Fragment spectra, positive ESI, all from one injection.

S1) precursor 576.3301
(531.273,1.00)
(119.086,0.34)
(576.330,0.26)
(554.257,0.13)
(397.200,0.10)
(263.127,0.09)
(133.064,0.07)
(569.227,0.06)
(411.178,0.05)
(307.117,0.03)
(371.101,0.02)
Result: Precursor loses C2H7N to 531.273. Fragments with one fitting formula: 119.086 C9H11+. Candidate ion formulas, none certain: C35H46NO6+ (score 0.16, explains 78%). Eluted at 3.0 min.

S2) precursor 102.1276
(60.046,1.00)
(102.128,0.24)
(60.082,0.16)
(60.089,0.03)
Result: Ion formula probably C6H16N+. Some main peaks are unassigned, so the spectrum may be mixed. Eluted at 3.2 min.

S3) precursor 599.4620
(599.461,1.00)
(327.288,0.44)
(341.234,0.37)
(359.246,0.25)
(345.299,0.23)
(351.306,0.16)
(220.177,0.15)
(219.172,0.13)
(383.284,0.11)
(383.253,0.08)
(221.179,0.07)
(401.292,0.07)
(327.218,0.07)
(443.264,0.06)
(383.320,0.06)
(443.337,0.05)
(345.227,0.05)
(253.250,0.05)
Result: Ion formula probably C36H64NaO5+. This ion alone may not settle the call. Eluted at 3.2 min.

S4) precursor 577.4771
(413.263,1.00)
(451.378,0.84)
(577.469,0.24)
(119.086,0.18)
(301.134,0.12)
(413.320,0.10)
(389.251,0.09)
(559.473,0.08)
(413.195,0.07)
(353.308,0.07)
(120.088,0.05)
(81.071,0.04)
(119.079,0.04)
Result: Ion formula probably C36H65O5+. This scan alone may not settle the call. Eluted at 3.2 min.

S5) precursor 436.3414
(284.292,1.00) [C18H38NO+ (C8H8O3 lost)]
(149.022,0.77)
(391.280,0.30)
(436.338,0.29) [C26H46NO4+ precursor]
(167.033,0.14) [C8H7O4+]
(71.088,0.07)
(279.157,0.05) [C16H23O4+ (C10H23N lost)]
(57.072,0.04)
(113.133,0.03)
Result: Ion formula probably C26H46NO4+. This scan alone may not settle the call. Estimated probability 0.81. Eluted at 3.4 min.

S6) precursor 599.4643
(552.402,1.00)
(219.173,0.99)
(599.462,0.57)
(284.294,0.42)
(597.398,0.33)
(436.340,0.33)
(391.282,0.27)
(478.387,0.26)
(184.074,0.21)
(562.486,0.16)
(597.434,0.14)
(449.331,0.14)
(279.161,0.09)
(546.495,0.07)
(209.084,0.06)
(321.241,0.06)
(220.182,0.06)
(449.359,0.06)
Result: Ion formula probably C36H64NaO5+. This ion alone may not settle the call. Some main peaks are unassigned, so the spectrum may be mixed. Eluted at 3.4 min.

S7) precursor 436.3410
(381.296,1.00) [C23H41O4+ (C3H5N lost)]
(149.022,0.46) [C8H5O3+]
(436.340,0.29) [C26H46NO4+ precursor]
(391.282,0.24) [C24H39O4+ (C2H7N lost)]
(298.308,0.11) [C19H40NO+ (C7H6O3 lost)]
(167.033,0.09) [C8H7O4+]
(365.321,0.07)
(279.158,0.07) [C16H23O4+ (C10H23N lost)]
(341.305,0.03)
Result: Ion C26H46NO4+, likely [M+NH4]+ of C26H42O4; structure open. This scan alone may not settle the call. Estimated probability 0.87. Eluted at 3.7 min.

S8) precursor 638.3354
(621.304,1.00)
(565.243,0.82) [C29H43O7P2+ (C4H11N lost)]
(509.181,0.67) [C25H35O7P2+ (C8H19N lost)]
(335.175,0.25)
(453.119,0.23) [C21H27O7P2+ (C12H27N lost)]
(622.359,0.17)
(271.204,0.16) [C19H27O+]
(279.112,0.16)
(622.929,0.16)
(638.331,0.14) [C33H54NO7P2+ precursor]
(623.124,0.14)
(623.313,0.11) [C32H51NO7P2+•]
(223.050,0.11)
(623.520,0.08)
(619.323,0.08)
(215.142,0.08) [C15H19O+]
(622.763,0.08)
(397.058,0.07) [C17H19O7P2+]
Result: Ion formula probably C33H54NO7P2+. Estimated probability 0.59. Eluted at 4.8 min.
Chance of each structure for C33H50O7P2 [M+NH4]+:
  CC(C)(C)c1ccc(OP2OCC3(CO2)COP(=O)(Oc2ccc(C(C)(C)C)cc2C(C)(C)C)OC3)c(C(C)(C)C)c1 (0.39)
  other (0.61)

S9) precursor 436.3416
(413.265,1.00)
(149.023,0.89) [C8H5O3+]
(391.283,0.46) [C24H39O4+ (C2H7N lost)]
(436.342,0.27) [C26H46NO4+ precursor]
(167.032,0.17) [C8H7O4+]
(417.158,0.15)
(279.157,0.14) [C16H23O4+ (C10H23N lost)]
(191.070,0.09) [C11H11O3+]
(209.080,0.08) [C11H13O4+]
(301.140,0.04)
(216.977,0.04)
(57.072,0.03)
(189.017,0.03)
(71.086,0.03)
(147.115,0.02)
Result: Composition C26H46NO4+; not identified further. May be an in-source fragment. Estimated probability 0.94. Eluted at 5.2 min.

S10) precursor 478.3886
(413.265,1.00)
(88.112,0.89) [C5H14N+]
(149.022,0.73) [C8H5O3+]
(391.284,0.58) [C24H39O4+ (C5H13N lost)]
(436.338,0.29) [C26H46NO4+ (C3H6 lost)]
(279.158,0.18) [C16H23O4+ (C13H29N lost)]
(167.033,0.17) [C8H7O4+]
(417.156,0.16)
(478.385,0.13) [C29H52NO4+ precursor]
(209.080,0.12) [C11H13O4+]
(191.069,0.08) [C11H11O3+]
(167.047,0.06)
(301.136,0.06)
(400.343,0.05) [C23H46NO4+ (C6H6 lost)]
(436.374,0.05)
(59.060,0.04)
(88.077,0.03)
(418.159,0.02)
Result: Ion formula probably C29H52NO4+. May be an in-source fragment. Estimated probability 0.89. Eluted at 5.2 min.

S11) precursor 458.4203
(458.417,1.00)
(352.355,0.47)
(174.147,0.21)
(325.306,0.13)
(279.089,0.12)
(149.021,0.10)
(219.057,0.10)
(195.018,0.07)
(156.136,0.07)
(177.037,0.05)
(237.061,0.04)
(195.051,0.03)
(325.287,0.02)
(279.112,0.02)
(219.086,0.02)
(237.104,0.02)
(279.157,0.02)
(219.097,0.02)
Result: Ion formula probably C27H56NO4+. This scan alone may not settle the call. Eluted at 5.2 min.

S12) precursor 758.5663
(458.418,1.00) [C27H56NO4+]
(758.561,0.75) [C42H81NO8P+ precursor]
(493.346,0.38)
(352.357,0.35) [C23H46NO+]
(184.072,0.28) [C5H15NO4P+]
(698.531,0.27)
(516.426,0.17)
(174.148,0.13) [C9H20NO2+]
(698.509,0.11) [C39H73NO7P+ (C3H8O lost)]
(325.306,0.10)
(639.455,0.09)
(529.421,0.08)
(279.093,0.07)
(219.089,0.05)
(349.232,0.05)
(516.396,0.04)
(279.141,0.04)
(237.064,0.04)
Result: Ion C42H81NO8P+, likely [M+H]+ of C42H80NO8P; structure open. Estimated probability 0.86. Eluted at 5.2 min.

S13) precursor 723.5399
(723.538,1.00) [C39H77N2NaO6P+ precursor]
(664.466,0.27) [C36H68NNaO6P+ (C3H9N lost)]
(540.474,0.18)
(701.557,0.02)
(184.073,0.01)
(721.225,0.01)
Result: Ion C39H77N2NaO6P+, likely [M+Na]+ of C39H77N2O6P; structure open. Likely class: Sphingolipids. Estimated probability 0.84. Eluted at 5.4 min.

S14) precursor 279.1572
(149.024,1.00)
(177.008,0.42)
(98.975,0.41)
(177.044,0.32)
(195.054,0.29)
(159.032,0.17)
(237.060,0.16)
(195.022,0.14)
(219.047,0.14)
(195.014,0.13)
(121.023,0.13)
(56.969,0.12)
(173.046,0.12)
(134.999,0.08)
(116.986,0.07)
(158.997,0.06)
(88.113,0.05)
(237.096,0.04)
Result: Ion C16H23O4+, likely [M+H]+ of C16H22O4; structure open. Some main peaks are unassigned, so the spectrum may be mixed. Eluted at 5.4 min.

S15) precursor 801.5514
(801.547,1.00) [C48H73N4O6+ precursor]
(219.174,0.69) [C15H23O+]
(778.535,0.18)
(784.523,0.12) [C48H70N3O6+ (NH3 lost)]
(184.073,0.03)
(728.460,0.02)
Result: Tentatively Irganox 3114, CC(C)(C)c1cc(Cn2c(=O)n(Cc3cc(C(C)(C)C)c(O)c(C(C)(C)C)c3)c(=O)n(Cc3cc(C(C)(C)C)c(O)c(C(C)(C)C)c3)c2=O)cc(C(C)(C)C)c1O or a related isomer (C48H69N3O6, [M+NH4]+). Estimated probability 0.52. Eluted at 5.6 min.
Chance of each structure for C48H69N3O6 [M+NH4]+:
  Irganox 3114, CC(C)(C)c1cc(Cn2c(=O)n(Cc3cc(C(C)(C)C)c(O)c(C(C)(C)C)c3)c(=O)n(Cc3cc(C(C)(C)C)c(O)c(C(C)(C)C)c3)c2=O)cc(C(C)(C)C)c1O (0.49)
  other (0.51)

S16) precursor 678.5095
(413.264,1.00) [C19H42O7P+]
(184.073,0.75) [C5H15NO4P+]
(678.500,0.52) [C36H73NO8P+ precursor]
(449.351,0.22)
(445.370,0.11)
(185.073,0.07)
(301.139,0.05) [C11H26O7P+]
(204.129,0.05)
(139.074,0.04)
(124.997,0.03)
(203.127,0.03)
(445.388,0.03)
(189.021,0.02)
Result: Ion C36H73NO8P+, likely [M+H]+ of C36H72NO8P; structure open. This scan alone may not settle the call. Estimated probability 0.87. Eluted at 5.6 min.

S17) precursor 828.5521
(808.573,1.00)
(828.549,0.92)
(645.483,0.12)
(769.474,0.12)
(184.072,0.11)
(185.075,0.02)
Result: Ion formula probably C46H80NNaO8P+. Eluted at 6.1 min.

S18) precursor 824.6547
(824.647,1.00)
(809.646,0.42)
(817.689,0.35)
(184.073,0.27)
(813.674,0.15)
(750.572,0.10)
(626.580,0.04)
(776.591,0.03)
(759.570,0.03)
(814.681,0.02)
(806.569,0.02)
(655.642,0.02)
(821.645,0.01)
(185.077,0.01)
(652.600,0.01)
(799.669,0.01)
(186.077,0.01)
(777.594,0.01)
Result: Ion formula probably C48H91NO7P+. This scan alone may not settle the call. Eluted at 7.9 min.

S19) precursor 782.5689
(782.564,1.00) [C44H81NO8P+ precursor]
(628.597,0.21)
(184.072,0.19) [C5H15NO4P+]
(589.527,0.06)
(646.607,0.05)
(262.251,0.04) [C18H32N+]
(264.267,0.02) [C18H34N+]
(610.590,0.02) [C42H76NO+ (C2H5O7P lost)]
(723.487,0.02)
(599.494,0.01)
(646.530,0.01) [C40H73NO3P+ (C4H8O5 lost)]
(280.262,0.01)
(363.287,0.01)
(780.041,0.01)
Result: Ion formula probably C44H81NO8P+. Likely class: Glycerophospholipids. Estimated probability 0.71. Eluted at 8.2 min.

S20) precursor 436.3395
(149.023,1.00) [C8H5O3+]
(436.341,0.53) [C26H46NO4+ precursor]
(391.280,0.44)
(167.033,0.16) [C8H7O4+]
(279.159,0.14) [C16H23O4+ (C10H23N lost)]
(261.148,0.05)
(419.315,0.04)
(209.081,0.04)
(191.070,0.03)
(71.087,0.03)
(57.074,0.03)
(113.132,0.02)
Result: Ion C26H46NO4+, likely [M+NH4]+ of C26H42O4; structure open. Likely class: Benzene and substituted derivatives. Estimated probability 0.88. Eluted at 8.3 min.
Chance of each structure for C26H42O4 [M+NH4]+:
  Dinonyl phthalate, CCCCCCCCCOC(=O)c1ccccc1C(=O)OCCCCCCCCC (0.11)
  Octyl decyl phthalate, CCCCCCCCCCOC(=O)c1ccccc1C(=O)OCCCCCCCC (0.05)
  1-O-heptyl 2-O-undecyl benzene-1,2-dicarboxylate, CCCCCCCCCCCOC(=O)c1ccccc1C(=O)OCCCCCCC (0.04)
  bis(2-ethylheptyl) benzene-1,2-dicarboxylate, CCCCCC(CC)COC(=O)c1ccccc1C(=O)OCC(CC)CCCCC (0.03)
  other (0.77)

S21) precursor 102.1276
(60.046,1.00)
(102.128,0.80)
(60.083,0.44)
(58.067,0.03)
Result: Ion formula probably C6H16N+. Some main peaks are unassigned, so the spectrum may be mixed. Eluted at 8.3 min.

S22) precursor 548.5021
(475.413,1.00) [C31H55O3+ (C4H11N lost)]
(419.351,0.85) [C27H47O3+ (C8H19N lost)]
(149.058,0.67) [C9H9O2+]
(548.502,0.63) [C35H66NO3+ precursor]
(167.069,0.32) [C9H11O3+]
(531.477,0.12) [C35H63O3+ (NH3 lost)]
(107.049,0.10) [C7H7O+]
(515.412,0.09)
(163.110,0.07)
(205.122,0.05) [C13H17O2+]
(329.213,0.04)
(143.015,0.04)
(219.173,0.03)
(121.063,0.03)
(532.421,0.02)
Result: [M+NH4]+ of C35H62O3; probably Irganox 1076, CCCCCCCCCCCCCCCCCCOC(=O)CCc1cc(C(C)(C)C)c(O)c(C(C)(C)C)c1 or a near isomer. Estimated probability 0.77. Eluted at 8.3 min.
Chance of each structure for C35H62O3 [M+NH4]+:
  Irganox 1076, CCCCCCCCCCCCCCCCCCOC(=O)CCc1cc(C(C)(C)C)c(O)c(C(C)(C)C)c1 (0.77)
  octadecyl 3-(2,3-ditert-butyl-4-hydroxyphenyl)propanoate, CCCCCCCCCCCCCCCCCCOC(=O)CCc1ccc(O)c(C(C)(C)C)c1C(C)(C)C (0.03)
  other (0.20)

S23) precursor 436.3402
(149.023,1.00) [C8H5O3+]
(391.283,0.14) [C24H39O4+ (C2H7N lost)]
(167.033,0.13) [C8H7O4+]
(279.158,0.06) [C16H23O4+ (C10H23N lost)]
(191.068,0.03)
(436.337,0.03) [C26H46NO4+ precursor]
(209.079,0.02)
Result: Ion C26H46NO4+, likely [M+NH4]+ of C26H42O4; structure open. This scan alone may not settle the call. Estimated probability 0.83. Eluted at 8.5 min.

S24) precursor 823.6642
(823.661,1.00) [C46H93N2NaO6P+ precursor]
(680.661,0.30) [C45H87NNaO+ (CH6NO5P lost)]
(764.587,0.20) [C43H84NNaO6P+ (C3H9N lost)]
(630.614,0.18)
(640.596,0.08)
(663.449,0.05)
(655.640,0.04) [C45H83O2+ (CH10N2NaO4P lost)]
(648.626,0.04)
(680.578,0.03)
(264.268,0.03) [C18H34N+]
(607.387,0.02)
(612.602,0.02)
(604.600,0.02)
(551.324,0.01)
(491.406,0.01)
(495.264,0.01)
(655.569,0.01)
(383.313,0.01)
Result: Ion C46H93N2NaO6P+, likely [M+Na]+ of C46H93N2O6P; structure open. This scan alone may not settle the call. Estimated probability 0.73. Eluted at 8.5 min.

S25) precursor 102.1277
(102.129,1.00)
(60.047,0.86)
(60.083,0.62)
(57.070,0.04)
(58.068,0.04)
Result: Ion formula probably C6H16N+. Some main peaks are unassigned, so the spectrum may be mixed. Eluted at 8.7 min.

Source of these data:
Organism or sample type: Homo sapiens
Sample: material: plasma
Data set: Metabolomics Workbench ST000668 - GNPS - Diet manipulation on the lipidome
Keywords: Metabolomics Workbench, ST000668, MS analysis
